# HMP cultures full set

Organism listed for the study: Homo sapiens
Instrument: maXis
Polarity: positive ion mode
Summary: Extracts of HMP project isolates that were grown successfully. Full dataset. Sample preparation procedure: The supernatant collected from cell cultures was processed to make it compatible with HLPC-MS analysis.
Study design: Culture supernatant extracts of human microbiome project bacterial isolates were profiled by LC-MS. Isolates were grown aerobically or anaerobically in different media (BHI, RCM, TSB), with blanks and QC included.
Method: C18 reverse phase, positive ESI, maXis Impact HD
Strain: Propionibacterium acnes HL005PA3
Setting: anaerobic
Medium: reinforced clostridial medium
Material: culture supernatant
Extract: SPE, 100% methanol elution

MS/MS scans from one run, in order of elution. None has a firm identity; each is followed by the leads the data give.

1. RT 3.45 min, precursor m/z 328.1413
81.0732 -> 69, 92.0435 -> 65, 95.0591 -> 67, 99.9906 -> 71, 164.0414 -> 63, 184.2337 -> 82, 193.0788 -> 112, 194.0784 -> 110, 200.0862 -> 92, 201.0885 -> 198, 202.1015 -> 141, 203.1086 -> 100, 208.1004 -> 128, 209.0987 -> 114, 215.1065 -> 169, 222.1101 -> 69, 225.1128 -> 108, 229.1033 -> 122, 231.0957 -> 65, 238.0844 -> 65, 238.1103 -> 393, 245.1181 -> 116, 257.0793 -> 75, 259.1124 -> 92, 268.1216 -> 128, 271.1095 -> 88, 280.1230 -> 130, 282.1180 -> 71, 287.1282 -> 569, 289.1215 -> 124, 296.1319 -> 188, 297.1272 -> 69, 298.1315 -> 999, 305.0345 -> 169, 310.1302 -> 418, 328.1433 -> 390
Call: Mass differences fit H2O to 310.1302, CH2O to 298.1315. No formula scored well. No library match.

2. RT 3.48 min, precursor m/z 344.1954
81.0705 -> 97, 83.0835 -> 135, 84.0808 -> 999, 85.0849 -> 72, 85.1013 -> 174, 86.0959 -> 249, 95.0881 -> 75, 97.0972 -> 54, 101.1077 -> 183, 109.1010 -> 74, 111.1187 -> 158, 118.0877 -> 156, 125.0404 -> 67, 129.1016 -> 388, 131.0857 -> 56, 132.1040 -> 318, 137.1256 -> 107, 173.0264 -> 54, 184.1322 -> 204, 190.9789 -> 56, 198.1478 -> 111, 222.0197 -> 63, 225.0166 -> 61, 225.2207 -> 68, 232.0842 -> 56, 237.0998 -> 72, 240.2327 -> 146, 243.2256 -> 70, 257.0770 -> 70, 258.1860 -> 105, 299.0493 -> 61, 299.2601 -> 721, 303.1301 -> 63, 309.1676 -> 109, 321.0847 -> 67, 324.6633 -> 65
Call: Small ions: 131.0857 C10H11+, 109.1010 C8H13+, 101.1077 C5H13N2+, 86.0959 C5H12N+, 85.1013 C6H13+, 84.0808 C5H10N+, 81.0705 C6H9+. Commonly read as 86.0959 (leucine or isoleucine immonium), 84.0808 (lysine or pipecolate immonium), though other structures fit. No formula scored well. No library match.

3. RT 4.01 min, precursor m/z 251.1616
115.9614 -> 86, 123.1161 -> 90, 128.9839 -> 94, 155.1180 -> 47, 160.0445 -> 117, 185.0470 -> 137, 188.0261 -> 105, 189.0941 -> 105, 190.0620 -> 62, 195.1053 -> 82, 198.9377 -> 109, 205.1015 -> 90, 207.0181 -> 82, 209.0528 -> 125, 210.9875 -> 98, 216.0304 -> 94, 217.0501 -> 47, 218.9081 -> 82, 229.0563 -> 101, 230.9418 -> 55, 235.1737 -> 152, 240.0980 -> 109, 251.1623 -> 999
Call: Composition C13H24NaO3+; not identified further. This ion alone may not settle the call.

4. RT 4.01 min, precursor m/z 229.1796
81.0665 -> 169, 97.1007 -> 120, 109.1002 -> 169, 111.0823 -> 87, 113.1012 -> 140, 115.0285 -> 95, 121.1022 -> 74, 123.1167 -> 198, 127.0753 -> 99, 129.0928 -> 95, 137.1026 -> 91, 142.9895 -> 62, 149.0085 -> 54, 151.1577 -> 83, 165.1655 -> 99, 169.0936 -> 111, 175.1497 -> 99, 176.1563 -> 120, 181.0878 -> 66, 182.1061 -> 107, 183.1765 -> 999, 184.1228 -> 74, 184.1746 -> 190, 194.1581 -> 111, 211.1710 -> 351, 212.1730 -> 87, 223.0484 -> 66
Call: Composition C13H25O3+; not identified further.

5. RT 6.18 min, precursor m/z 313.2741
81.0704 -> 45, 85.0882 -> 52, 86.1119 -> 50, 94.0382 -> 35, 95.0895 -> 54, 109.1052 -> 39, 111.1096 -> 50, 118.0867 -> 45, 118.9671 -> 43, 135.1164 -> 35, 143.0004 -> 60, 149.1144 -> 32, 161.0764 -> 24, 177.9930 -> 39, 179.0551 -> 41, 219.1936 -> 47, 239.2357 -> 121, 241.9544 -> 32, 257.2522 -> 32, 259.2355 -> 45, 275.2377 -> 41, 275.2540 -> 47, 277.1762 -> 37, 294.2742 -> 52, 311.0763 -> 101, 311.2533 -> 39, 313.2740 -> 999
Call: Ion formula probably C19H37O3+.
